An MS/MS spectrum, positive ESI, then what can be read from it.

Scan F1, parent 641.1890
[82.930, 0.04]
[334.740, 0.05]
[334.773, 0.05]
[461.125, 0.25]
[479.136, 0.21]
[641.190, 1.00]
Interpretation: Ranked ion formulas (unconfirmed): C32H33O14+ (score 0.10, explains 60%). Losses from the precursor: C6H10O5 to 479.136, C6H12O6 to 461.125. Observed at 114 s.

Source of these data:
Organism or sample type: Gaultheria procumbens
Mass spectrometer: Orbitrap Fusion
Material: leaf
Setting: botanical garden, adult live plants
Dataset: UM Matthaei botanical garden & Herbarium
